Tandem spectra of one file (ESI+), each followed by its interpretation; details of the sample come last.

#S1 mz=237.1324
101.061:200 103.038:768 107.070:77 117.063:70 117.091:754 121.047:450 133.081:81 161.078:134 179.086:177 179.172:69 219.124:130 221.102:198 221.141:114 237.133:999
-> Ion C10H21O6+, likely [M+H]+ of C10H20O6; structure open. A better scan would help confirm this. tR 2.3 min.
Peak assignments: 101.061: C5H9O2+; 103.038: C4H7O3+; 107.070: C4H11O3+; 117.091: C6H13O2+; 219.124: C10H19O5+; 221.102: C9H17O6+; 237.133: C10H21O6+ (precursor)

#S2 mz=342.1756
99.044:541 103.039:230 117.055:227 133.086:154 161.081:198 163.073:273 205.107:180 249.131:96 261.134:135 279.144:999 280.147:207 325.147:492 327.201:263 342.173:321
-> Ion C13H28NO9+, likely [M+NH4]+ of C13H24O9; structure open. tR 2.3 min.
Peak assignments: 99.044: C5H7O2+; 103.039: C4H7O3+; 117.055: C5H9O3+; 133.086: C6H13O3+; 161.081: C7H13O4+; 205.107: C9H17O5+; 261.134: C12H21O6+; 279.144: C12H23O7+; 325.147: C13H25O9+; 342.173: C13H28NO9+ (precursor)

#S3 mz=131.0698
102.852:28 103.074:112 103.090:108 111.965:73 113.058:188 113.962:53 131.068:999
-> Precursor loses H2O to 113.058, CO to 103.074. Formula: undetermined. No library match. tR 2.3 min.

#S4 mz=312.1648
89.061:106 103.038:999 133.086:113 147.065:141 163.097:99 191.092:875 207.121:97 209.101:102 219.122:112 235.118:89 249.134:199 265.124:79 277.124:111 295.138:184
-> Ion C12H26NO8+, likely [M+NH4]+ of C12H22O8; structure open. Likely class: Carboxylic acids and derivatives. tR 2.4 min.
Peak assignments: 103.038: C4H7O3+; 133.086: C6H13O3+; 147.065: C6H11O4+; 163.097: C7H15O4+; 191.092: C8H15O5+; 207.121: C9H19O5+; 209.101: C8H17O6+; 219.122: C10H19O5+; 235.118: C10H19O6+; 249.134: C11H21O6+; 295.138: C12H23O8+
Possible structures for C12H22O8 [M+NH4]+ (probability): O=CCOCCOCCOCCOCCOCC(=O)O, p=30%; CC(=O)OCCOCCOCCOCCOCC(=O)O, p=7%; none of these, p=63%

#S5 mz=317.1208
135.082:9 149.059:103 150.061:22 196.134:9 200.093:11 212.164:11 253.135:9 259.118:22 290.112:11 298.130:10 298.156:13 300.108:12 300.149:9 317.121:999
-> Best ion formula, uncertain: C14H21O8+. A better scan would help confirm this. tR 2.4 min.
Peak assignments: 149.059: C9H9O2+; 259.118: C12H19O6+; 317.121: C14H21O8+ (precursor)

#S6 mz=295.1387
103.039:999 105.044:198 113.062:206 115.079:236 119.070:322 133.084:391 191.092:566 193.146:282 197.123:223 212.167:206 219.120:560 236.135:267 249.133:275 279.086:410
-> Best ion formula, uncertain: C12H23O8+. Much of the strong signal is not assigned to this ion. tR 2.4 min.

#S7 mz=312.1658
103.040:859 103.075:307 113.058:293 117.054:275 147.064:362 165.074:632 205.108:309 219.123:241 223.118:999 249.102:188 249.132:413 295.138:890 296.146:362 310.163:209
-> Ion C12H26NO8+, likely [M+NH4]+ of C12H22O8; structure open. A better scan would help confirm this. tR 2.5 min.
Peak assignments: 103.040: C4H7O3+; 103.075: C5H11O2+; 117.054: C5H9O3+; 147.064: C6H11O4+; 205.108: C9H17O5+; 219.123: C10H19O5+; 223.118: C9H19O6+; 249.132: C11H21O6+; 295.138: C12H23O8+
Possible structures for C12H22O8 [M+NH4]+ (probability): O=CCOCCOCCOCCOCCOCC(=O)O, p=21%; CC(=O)OCCOCCOCCOCCOCC(=O)O, p=5%; none of these, p=74%

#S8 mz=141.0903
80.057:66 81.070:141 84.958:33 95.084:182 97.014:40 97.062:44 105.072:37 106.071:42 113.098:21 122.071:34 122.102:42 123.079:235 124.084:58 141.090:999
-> Ion C8H13O2+, likely [M+H]+ of C8H12O2; structure open. tR 2.6 min.
Peak assignments: 81.070: C6H9+; 95.084: C7H11+; 122.071: C8H10O+•; 123.079: C8H11O+; 141.090: C8H13O2+ (precursor)
Possible structures for C8H12O2 [M+H]+ (probability): Dimedone, CC1(C)CC(=O)CC(=O)C1, p=14%; 3,3-dimethyl-6-methylideneoxan-2-one, C=C1CCC(C)(C)C(=O)O1, p=4%; 7,7-dimethyl-3-oxabicyclo[4.1.0]heptan-2-one, CC1(C)C2CCOC(=O)C21, p=3%; none of these, p=79%

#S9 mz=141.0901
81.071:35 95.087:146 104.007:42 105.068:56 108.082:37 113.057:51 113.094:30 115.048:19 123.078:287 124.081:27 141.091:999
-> Best ion formula, uncertain: C8H13O2+. tR 2.6 min.

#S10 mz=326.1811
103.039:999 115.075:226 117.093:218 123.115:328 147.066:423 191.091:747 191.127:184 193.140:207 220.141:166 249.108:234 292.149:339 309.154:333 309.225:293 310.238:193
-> Precursor loses NH3 to 309.154. Formula candidates: C13H28NO8+, score 0.54. If C13H28NO8+: main product ions: 309.154 C13H25O8+, 191.127 C9H19O4+, 191.091 C8H15O5+, 147.066 C6H11O4+, 123.115 C9H15+, 115.075 C6H11O2+, 103.039 C4H7O3+. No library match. tR 2.8 min.

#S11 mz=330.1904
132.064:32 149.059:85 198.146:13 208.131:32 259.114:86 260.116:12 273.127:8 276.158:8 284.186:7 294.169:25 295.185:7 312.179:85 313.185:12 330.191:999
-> Ion C16H28NO6+, likely [M+H]+ of C16H27NO6; structure open. tR 2.9 min.
Peak assignments: 132.064: C5H10NO3+; 149.059: C9H9O2+; 208.131: C12H18NO2+; 276.158: C16H22NO3+; 284.186: C15H26NO4+; 294.169: C16H24NO4+; 312.179: C16H26NO5+; 330.191: C16H28NO6+ (precursor)

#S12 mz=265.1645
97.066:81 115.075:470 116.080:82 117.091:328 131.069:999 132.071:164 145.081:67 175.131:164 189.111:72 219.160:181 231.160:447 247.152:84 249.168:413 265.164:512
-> Best ion formula, uncertain: C12H25O6+. tR 2.9 min.
Peak assignments: 115.075: C6H11O2+; 117.091: C6H13O2+; 131.069: C6H11O3+; 175.131: C9H19O3+; 189.111: C9H17O4+; 219.160: C11H23O4+; 247.152: C12H23O5+; 265.164: C12H25O6+ (precursor)

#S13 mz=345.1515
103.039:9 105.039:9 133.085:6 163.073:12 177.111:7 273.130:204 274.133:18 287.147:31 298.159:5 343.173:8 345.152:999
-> Ion C14H26NaO8+, likely [M+Na]+ of C14H26O8; structure open. tR 3.2 min.
Peak assignments: 103.039: C4H7O3+; 163.073: C8H12NaO2+; 273.130: C11H22NaO6+; 345.152: C14H26NaO8+ (precursor)

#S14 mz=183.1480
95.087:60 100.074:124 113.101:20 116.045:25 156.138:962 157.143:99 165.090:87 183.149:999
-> Precursor loses HCN to 156.138. Formula candidates: C10H19N2O+, score 0.29. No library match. tR 3.3 min.

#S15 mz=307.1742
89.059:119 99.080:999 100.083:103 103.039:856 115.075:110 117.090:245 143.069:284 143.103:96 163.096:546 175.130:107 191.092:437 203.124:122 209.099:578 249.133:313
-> Ion C14H27O7+, likely [M+H]+ of C14H26O7; structure open. tR 3.3 min.
Peak assignments: 89.059: C4H9O2+; 99.080: C6H11O+; 103.039: C4H7O3+; 115.075: C6H11O2+; 143.069: C7H11O3+; 163.096: C7H15O4+; 191.092: C8H15O5+; 249.133: C11H21O6+

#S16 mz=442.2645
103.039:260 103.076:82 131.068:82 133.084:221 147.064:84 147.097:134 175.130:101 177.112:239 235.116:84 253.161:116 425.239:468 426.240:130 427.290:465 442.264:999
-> Precursor loses NH3 to 425.239. Low-mass fragments fit 103.076 C5H11O2+, 103.039 C4H7O3+. Formula: undetermined. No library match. tR 3.4 min.

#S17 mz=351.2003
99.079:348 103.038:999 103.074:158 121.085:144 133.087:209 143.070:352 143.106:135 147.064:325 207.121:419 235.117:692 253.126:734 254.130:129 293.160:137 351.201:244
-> Best ion formula, uncertain: C16H31O8+. This ion alone may not settle the call. tR 3.5 min.
Peak assignments: 99.079: C6H11O+; 103.038: C4H7O3+; 103.074: C5H11O2+; 121.085: C5H13O3+; 133.087: C6H13O3+; 143.070: C7H11O3+; 143.106: C8H15O2+; 147.064: C6H11O4+; 207.121: C9H19O5+; 235.117: C10H19O6+; 253.126: C10H21O7+; 293.160: C13H25O7+

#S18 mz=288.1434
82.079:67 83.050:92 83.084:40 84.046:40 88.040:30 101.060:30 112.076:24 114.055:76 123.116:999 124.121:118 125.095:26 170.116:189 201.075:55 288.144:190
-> Best ion formula, uncertain: C13H22NO6+. tR 3.5 min.
Peak assignments: 83.050: C5H7O+; 114.055: C5H8NO2+; 123.116: C9H15+; 170.116: C9H16NO2+; 201.075: C9H13O5+; 288.144: C13H22NO6+ (precursor)

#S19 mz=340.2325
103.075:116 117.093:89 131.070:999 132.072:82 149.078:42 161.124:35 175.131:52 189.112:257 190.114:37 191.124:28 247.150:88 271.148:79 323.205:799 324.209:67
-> Precursor loses NH3 to 323.205. Formula candidates: C15H34NO7+, score 0.64. Top candidate: [M+NH4]+ of C15H30O7. If C15H34NO7+: fragments: 323.205 C15H31O7+, 131.070 C6H11O3+, 103.075 C5H11O2+. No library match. tR 3.6 min.

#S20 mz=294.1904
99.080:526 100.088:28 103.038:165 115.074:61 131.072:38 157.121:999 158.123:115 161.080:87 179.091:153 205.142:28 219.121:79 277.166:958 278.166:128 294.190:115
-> Ion C13H28NO6+, likely [M+NH4]+ of C13H24O6; structure open. tR 3.6 min.
Peak assignments: 99.080: C6H11O+; 103.038: C4H7O3+; 115.074: C6H11O2+; 157.121: C9H17O2+; 161.080: C7H13O4+; 179.091: C7H15O5+; 219.121: C10H19O5+; 277.166: C13H25O6+

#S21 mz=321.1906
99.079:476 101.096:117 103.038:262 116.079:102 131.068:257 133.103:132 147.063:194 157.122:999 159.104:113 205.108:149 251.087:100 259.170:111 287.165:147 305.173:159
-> Low-mass fragments fit 103.038 C4H7O3+. Formula: undetermined. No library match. tR 3.7 min.

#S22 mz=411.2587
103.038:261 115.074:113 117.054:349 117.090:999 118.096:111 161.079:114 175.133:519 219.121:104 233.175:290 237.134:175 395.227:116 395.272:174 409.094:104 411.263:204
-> Best ion formula, uncertain: C19H39O9+. tR 3.7 min.
Peak assignments: 103.038: C4H7O3+; 115.074: C6H11O2+; 117.054: C5H9O3+; 117.090: C6H13O2+; 175.133: C9H19O3+; 219.121: C10H19O5+; 233.175: C12H25O4+; 237.134: C10H21O6+; 395.227: C18H35O9+; 411.263: C19H39O9+ (precursor)

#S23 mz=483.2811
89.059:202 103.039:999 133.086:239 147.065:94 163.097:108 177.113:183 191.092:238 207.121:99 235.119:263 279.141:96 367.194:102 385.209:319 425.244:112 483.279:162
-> Ion C22H43O11+, likely [M+H]+ of C22H42O11; structure open. A better scan would help confirm this. tR 3.8 min.
Peak assignments: 89.059: C4H9O2+; 103.039: C4H7O3+; 133.086: C6H13O3+; 147.065: C6H11O4+; 163.097: C7H15O4+; 177.113: C8H17O4+; 191.092: C8H15O5+; 207.121: C9H19O5+; 235.119: C10H19O6+; 367.194: C16H31O9+; 385.209: C16H33O10+; 483.279: C22H43O11+ (precursor)
Possible structures for C22H42O11 [M+H]+ (probability): CCCCCC(=O)OCCOCCOCCOCCOCCOCCOCCOCC(=O)O, p=22%; CC(=O)OCCOCCOCCOCCOCCOCCOCCOCC(=O)OC(C)(C)C, p=3%; none of these, p=75%

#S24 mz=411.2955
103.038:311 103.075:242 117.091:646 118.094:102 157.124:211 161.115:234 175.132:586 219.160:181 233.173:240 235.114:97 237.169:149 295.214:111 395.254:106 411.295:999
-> Ion C20H43O8+, likely [M+H]+ of C20H42O8; structure open. tR 3.9 min.
Peak assignments: 103.038: C4H7O3+; 103.075: C5H11O2+; 117.091: C6H13O2+; 175.132: C9H19O3+; 219.160: C11H23O4+; 233.173: C12H25O4+; 237.169: C11H25O5+; 411.295: C20H43O8+ (precursor)

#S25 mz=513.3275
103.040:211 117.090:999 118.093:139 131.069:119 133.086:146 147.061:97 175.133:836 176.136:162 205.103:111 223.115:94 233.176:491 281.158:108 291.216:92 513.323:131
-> Ion C24H49O11+, likely [M+H]+ of C24H48O11; structure open. tR 4.1 min.
Peak assignments: 103.040: C4H7O3+; 117.090: C6H13O2+; 131.069: C6H11O3+; 133.086: C6H13O3+; 175.133: C9H19O3+; 233.176: C12H25O4+; 281.158: C12H25O7+; 291.216: C15H31O5+; 513.323: C24H49O11+ (precursor)

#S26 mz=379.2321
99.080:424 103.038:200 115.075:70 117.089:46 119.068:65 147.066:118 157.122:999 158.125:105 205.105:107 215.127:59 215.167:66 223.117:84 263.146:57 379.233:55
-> Ion C18H35O8+, likely [M+H]+ of C18H34O8; structure open. tR 4.2 min.
Peak assignments: 99.080: C6H11O+; 103.038: C4H7O3+; 115.075: C6H11O2+; 147.066: C6H11O4+; 157.122: C9H17O2+; 205.105: C9H17O5+; 215.127: C11H19O4+; 223.117: C9H19O6+; 379.233: C18H35O8+ (precursor)

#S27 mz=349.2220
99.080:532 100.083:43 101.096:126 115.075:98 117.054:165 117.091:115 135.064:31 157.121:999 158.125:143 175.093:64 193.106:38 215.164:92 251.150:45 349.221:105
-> Best ion formula, uncertain: C17H33O7+. tR 4.5 min.
Peak assignments: 99.080: C6H11O+; 101.096: C6H13O+; 115.075: C6H11O2+; 117.054: C5H9O3+; 117.091: C6H13O2+; 157.121: C9H17O2+; 215.164: C12H23O3+; 251.150: C11H23O6+; 349.221: C17H33O7+ (precursor)

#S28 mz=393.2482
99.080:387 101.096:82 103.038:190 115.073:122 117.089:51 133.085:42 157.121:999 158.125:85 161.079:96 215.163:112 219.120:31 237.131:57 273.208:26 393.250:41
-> Ion C19H37O8+, likely [M+H]+ of C19H36O8; structure open. tR 4.5 min.
Peak assignments: 99.080: C6H11O+; 101.096: C6H13O+; 103.038: C4H7O3+; 133.085: C6H13O3+; 157.121: C9H17O2+; 215.163: C12H23O3+; 393.250: C19H37O8+ (precursor)

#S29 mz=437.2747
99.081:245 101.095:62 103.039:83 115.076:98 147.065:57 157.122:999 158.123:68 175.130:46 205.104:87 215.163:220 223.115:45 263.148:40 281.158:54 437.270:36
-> Ion C21H41O9+, likely [M+H]+ of C21H40O9; structure open. tR 4.6 min.
Peak assignments: 99.081: C6H11O+; 101.095: C6H13O+; 103.039: C4H7O3+; 115.076: C6H11O2+; 147.065: C6H11O4+; 157.122: C9H17O2+; 215.163: C12H23O3+; 281.158: C12H25O7+; 437.270: C21H41O9+ (precursor)
Possible structures for C21H40O9 [M+H]+ (probability): C=CCOCC(C)OCC(C)OCC(C)OCC(C)OCCOCCOCC(=O)O (in silico), p=10%; none of these, p=90%

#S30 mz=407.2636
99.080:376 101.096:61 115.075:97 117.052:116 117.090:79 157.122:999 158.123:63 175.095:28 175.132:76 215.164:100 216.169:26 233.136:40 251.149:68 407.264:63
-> Ion C20H39O8+, likely [M+H]+ of C20H38O8; structure open. tR 4.9 min.
Peak assignments: 99.080: C6H11O+; 101.096: C6H13O+; 115.075: C6H11O2+; 117.090: C6H13O2+; 157.122: C9H17O2+; 175.132: C9H19O3+; 215.164: C12H23O3+; 251.149: C11H23O6+; 407.264: C20H39O8+ (precursor)

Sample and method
MS platform: maXis
Sample: run type: blank
Dataset: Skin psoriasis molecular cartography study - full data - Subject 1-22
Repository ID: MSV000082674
